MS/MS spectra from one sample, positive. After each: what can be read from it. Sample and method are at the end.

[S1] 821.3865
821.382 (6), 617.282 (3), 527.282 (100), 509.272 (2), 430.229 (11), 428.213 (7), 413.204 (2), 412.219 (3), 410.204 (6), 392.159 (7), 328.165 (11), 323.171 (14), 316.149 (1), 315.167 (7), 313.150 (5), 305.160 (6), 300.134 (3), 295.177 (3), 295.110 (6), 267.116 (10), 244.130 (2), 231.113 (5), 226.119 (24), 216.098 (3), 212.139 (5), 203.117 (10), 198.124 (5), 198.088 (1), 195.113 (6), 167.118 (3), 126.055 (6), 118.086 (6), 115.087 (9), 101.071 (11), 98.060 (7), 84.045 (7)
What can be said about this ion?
Low-mass fragments fit 126.055 C6H8NO2+, 118.086 C5H12NO2+, 115.087 C5H11N2O+, 101.071 C4H9N2O+, 98.060 C5H8NO+, 84.045 C4H6NO+. No confident formula. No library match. Retention time: 2.5 min.

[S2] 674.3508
674.354 (84, precursor), 656.340 (7, C32H46N7O8+ loss of H2O), 629.360 (3), 557.272 (9), 546.324 (3), 527.282 (67, C23H39N6O8+), 470.240 (11), 442.246 (3), 430.229 (47, C18H32N5O7+), 428.215 (3), 413.201 (6), 412.218 (6, C18H30N5O6+), 410.203 (6, C18H28N5O6+), 403.270 (6), 342.181 (7, C19H24N3O3+), 323.172 (9, C15H23N4O4+), 315.165 (11), 313.150 (10), 245.129 (54, C14H17N2O2+), 244.129 (20, C10H18N3O4+), 226.119 (56, C10H16N3O3+), 217.134 (93, C13H17N2O+), 217.113 (3), 198.124 (15, C9H16N3O2+), 198.086 (5), 195.113 (9, C10H15N2O2+), 167.117 (3), 147.077 (9, C5H11N2O3+), 126.055 (12, C6H8NO2+), 120.081 (100, C8H10N+), 118.086 (9, C5H12NO2+), 115.087 (21, C5H11N2O+), 101.071 (13, C4H9N2O+), 98.060 (13, C5H8NO+), 86.097 (5, C5H12N+), 84.045 (5, C4H6NO+)
What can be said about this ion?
Likely CC(C)C(NC(=O)C(CO)NC(=O)C(CCC(N)=O)NC(=O)C1CCCN1C(=O)C1CCCN1C(=O)C(N)Cc1ccccc1)C(=O)O or a close isomer (C32H47N7O9, [M+H]+). Class: Polypeptides. Retention time: 2.5 min.
Possible structures for C32H47N7O9 [M+H]+ (probability): CC(C)C(NC(=O)C(CO)NC(=O)C(CCC(N)=O)NC(=O)C1CCCN1C(=O)C1CCCN1C(=O)C(N)Cc1ccccc1)C(=O)O (75%); other (25%)

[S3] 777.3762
777.376 (100, precursor), 664.295 (7), 616.669 (5), 575.319 (29), 462.234 (23), 428.216 (9), 319.177 (5), 252.097 (5), 226.120 (4, C13H17NNaO+), 203.103 (4)
Annotation?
Ion formula probably C33H54N8NaO12+. A better scan would help confirm this. Retention time: 2.5 min.

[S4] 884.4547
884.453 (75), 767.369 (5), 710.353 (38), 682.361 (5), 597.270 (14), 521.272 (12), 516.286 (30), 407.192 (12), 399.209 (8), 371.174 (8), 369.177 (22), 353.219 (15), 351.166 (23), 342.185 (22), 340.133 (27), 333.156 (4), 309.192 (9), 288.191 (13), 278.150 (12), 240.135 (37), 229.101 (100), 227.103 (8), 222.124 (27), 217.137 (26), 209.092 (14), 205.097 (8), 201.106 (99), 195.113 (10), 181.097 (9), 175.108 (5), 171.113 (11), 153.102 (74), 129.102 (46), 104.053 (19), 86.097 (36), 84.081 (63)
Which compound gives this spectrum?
Low-mass fragments fit 171.113 C8H15N2O2+, 153.102 C8H13N2O+, 129.102 C6H13N2O+, 86.097 C5H12N+, 84.081 C5H10N+. Commonly read as 86.097 (leucine or isoleucine immonium), 84.081 (lysine or pipecolate immonium), though other structures fit. No confident formula. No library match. Retention time: 2.5 min.

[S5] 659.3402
489.234 (14, C24H33N4O7+), 415.234 (3), 392.182 (2), 387.239 (4), 316.163 (1), 273.159 (2), 268.165 (6, C13H22N3O3+), 245.112 (100, C10H17N2O5+), 227.102 (1), 217.134 (26, C13H17N2O+), 171.113 (4), 169.097 (2), 148.060 (2), 143.118 (3), 141.102 (2), 120.081 (4), 115.087 (1)
Identity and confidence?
Likely CC(NC(=O)C(N)C(C)C)C(=O)N1CCCC1C(=O)NC(Cc1ccccc1)C(=O)N1CCCC1C(=O)NC(CCC(=O)O)C(=O)O or a close isomer (C32H46N6O9, [M+H]+). Class: Carboxylic acids and derivatives. Retention time: 2.4 min.
Possible structures for C32H46N6O9 [M+H]+ (probability): CC(NC(=O)C(N)C(C)C)C(=O)N1CCCC1C(=O)NC(Cc1ccccc1)C(=O)N1CCCC1C(=O)NC(CCC(=O)O)C(=O)O (79%); other (21%)

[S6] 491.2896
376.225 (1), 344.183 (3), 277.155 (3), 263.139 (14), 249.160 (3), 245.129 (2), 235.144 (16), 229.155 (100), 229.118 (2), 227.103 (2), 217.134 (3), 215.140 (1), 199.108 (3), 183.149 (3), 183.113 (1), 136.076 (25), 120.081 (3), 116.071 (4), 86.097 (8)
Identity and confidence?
Low-mass fragments fit 136.076 C8H10NO+, 86.097 C5H12N+. Commonly read as 136.076 (tyrosine immonium), though other structures fit. Ranked ion formulas (unconfirmed): C30H39N2O4+ (score 0.30, explains 94%). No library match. Retention time: 2.4 min.

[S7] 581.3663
581.366 (62, precursor), 385.243 (17, C18H33N4O5+), 367.234 (21, C18H31N4O4+), 339.239 (5), 310.212 (14, C16H28N3O3+), 307.723 (3), 272.160 (27, C12H22N3O4+), 264.006 (3), 229.155 (6, C11H21N2O3+), 215.139 (84, C10H19N2O3+), 197.129 (60, C10H17N2O2+), 183.149 (6, C10H19N2O+), 169.134 (100, C9H17N2O+), 155.081 (26, C7H11N2O2+), 129.103 (14, C6H13N2O+), 127.086 (14, C6H11N2O+), 110.071 (7, C5H8N3+), 86.097 (15, C5H12N+), 84.081 (6, C5H10N+), 79.900 (3)
Identity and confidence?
[M+H]+ of C28H48N6O7; a weak lead is CC(C)CC(NC(=O)C(NC(=O)C1CCCN1)C(C)C)C(=O)NCC(=O)N1CCCC1C(=O)NC(C(=O)O)C(C)C or something close to it. Class: Polypeptides. Retention time: 2.5 min.
Possible structures for C28H48N6O7 [M+H]+ (probability): CC(C)CC(NC(=O)C(NC(=O)C1CCCN1)C(C)C)C(=O)NCC(=O)N1CCCC1C(=O)NC(C(=O)O)C(C)C (42%); other (58%)

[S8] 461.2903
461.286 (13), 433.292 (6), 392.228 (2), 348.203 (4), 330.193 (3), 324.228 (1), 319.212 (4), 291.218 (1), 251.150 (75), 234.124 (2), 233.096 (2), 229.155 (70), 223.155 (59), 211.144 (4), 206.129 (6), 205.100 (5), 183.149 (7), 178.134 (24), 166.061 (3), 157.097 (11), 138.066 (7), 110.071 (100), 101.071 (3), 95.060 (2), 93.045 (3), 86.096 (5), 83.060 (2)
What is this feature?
Low-mass fragments fit 157.097 C7H13N2O2+, 138.066 C6H8N3O+, 110.071 C5H8N3+, 86.096 C5H12N+. Commonly read as 110.071 (histidine immonium), though other structures fit. No confident formula. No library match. Retention time: 2.4 min.

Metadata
Acquired on: Q Exactive
Sample: run type: medium control; medium: LB
Dataset: Pseud Bac timecourse
Accession: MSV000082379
